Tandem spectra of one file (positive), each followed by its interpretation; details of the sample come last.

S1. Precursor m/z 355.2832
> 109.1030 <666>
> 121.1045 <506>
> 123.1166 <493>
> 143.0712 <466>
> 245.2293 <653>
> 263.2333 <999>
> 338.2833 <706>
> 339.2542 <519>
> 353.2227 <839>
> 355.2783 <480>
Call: Best ion formula, uncertain: C21H39O4+. Some main peaks are unassigned, so the spectrum may be mixed. tR 5.9 min.

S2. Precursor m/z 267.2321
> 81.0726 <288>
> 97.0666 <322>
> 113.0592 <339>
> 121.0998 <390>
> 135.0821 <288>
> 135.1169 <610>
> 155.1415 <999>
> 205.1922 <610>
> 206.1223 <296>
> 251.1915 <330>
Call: Best ion formula, uncertain: C17H31O2+. tR 6.0 min.

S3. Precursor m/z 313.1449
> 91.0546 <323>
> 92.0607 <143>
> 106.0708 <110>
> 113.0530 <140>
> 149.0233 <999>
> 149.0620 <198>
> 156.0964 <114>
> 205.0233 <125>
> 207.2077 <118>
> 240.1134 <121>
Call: Likely formula C19H20O4 ([M+H]+, ion C19H21O4+). tR 6.2 min.
Peak assignments: 91.0546 C7H7+; 149.0233 C8H5O3+
Candidates for C19H20O4 [M+H]+, with the chance of each: Benzyl butyl phthalate, CCCCOC(=O)c1ccccc1C(=O)OCc1ccccc1 (0.21); not listed (0.79)

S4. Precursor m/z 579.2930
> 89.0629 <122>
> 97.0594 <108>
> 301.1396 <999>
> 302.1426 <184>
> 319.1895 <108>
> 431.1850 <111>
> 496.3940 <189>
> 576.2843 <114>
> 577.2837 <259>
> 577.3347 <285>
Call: Best ion formula, uncertain: C32H44NaO8+. Another ion of the same compound would help confirm this. tR 6.3 min.

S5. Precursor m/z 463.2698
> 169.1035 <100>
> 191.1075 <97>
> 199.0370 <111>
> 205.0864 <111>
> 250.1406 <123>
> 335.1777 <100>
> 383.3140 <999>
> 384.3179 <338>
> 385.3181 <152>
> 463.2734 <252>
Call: Best ion formula, uncertain: C21H44NaO7S+. tR 7.6 min.
Peak assignments: 191.1075 C12H15O2+; 383.3140 C21H44NaO4+; 463.2734 C21H44NaO7S+ (precursor)
Candidates for C21H44O7S [M+Na]+, with the chance of each: 2-[2-(2-pentadecoxyethoxy)ethoxy]ethyl hydrogen sulfate, CCCCCCCCCCCCCCCOCCOCCOCCOS(=O)(=O)O (0.38); not listed (0.62)

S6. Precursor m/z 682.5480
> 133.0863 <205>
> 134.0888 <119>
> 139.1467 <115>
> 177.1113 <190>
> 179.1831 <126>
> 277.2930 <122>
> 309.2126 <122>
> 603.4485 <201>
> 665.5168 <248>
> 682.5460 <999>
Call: Best ion formula, uncertain: C36H76NO10+. Another ion of the same compound would help confirm this. tR 8.0 min.

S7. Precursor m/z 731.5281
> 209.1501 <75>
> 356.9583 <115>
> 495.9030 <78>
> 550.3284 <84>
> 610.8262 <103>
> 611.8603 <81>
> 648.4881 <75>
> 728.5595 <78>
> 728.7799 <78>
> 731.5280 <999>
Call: Best ion formula, uncertain: C38H76NaO11+. Another ion of the same compound would help confirm this. tR 8.1 min.

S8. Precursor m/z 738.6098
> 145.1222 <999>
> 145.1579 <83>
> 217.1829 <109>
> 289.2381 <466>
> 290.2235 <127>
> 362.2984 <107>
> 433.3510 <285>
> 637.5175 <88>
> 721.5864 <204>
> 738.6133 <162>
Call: Neutral losses: NH3 to 721.5864. Small ions: 145.1579 C9H21O+. No formula scored well. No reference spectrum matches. tR 8.3 min.

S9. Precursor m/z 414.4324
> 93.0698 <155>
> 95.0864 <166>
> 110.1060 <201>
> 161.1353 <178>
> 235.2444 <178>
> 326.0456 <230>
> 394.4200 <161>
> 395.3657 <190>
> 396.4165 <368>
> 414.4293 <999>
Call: Best ion formula, uncertain: C26H56NO2+. A better scan would help confirm this. tR 8.4 min.

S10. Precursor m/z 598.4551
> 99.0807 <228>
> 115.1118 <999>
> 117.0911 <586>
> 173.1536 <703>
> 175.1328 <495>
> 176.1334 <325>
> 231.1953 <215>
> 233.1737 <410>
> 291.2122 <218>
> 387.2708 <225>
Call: Likely formula C30H60O10 ([M+NH4]+, ion C30H64NO10+). A better scan would help confirm this. tR 8.7 min.
Peak assignments: 99.0807 C6H11O+; 115.1118 C7H15O+; 117.0911 C6H13O2+; 173.1536 C10H21O2+; 175.1328 C9H19O3+; 231.1953 C13H27O3+; 233.1737 C12H25O4+; 291.2122 C22H27+

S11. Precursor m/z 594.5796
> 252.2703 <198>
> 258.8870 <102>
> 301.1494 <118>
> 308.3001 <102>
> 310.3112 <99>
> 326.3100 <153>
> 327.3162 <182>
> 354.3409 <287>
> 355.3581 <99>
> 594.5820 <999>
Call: Tentative formulas, best first: C38H76NO3+, score 0.36. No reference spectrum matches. tR 9.5 min.

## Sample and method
Organism or sample type: Homo sapiens
Mass spectrometer: maXis
Material: skin swab, upper back
Method: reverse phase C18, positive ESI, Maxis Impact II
Clinical group: healthy
Time: Week 8
Data set: Lululemon clothes study
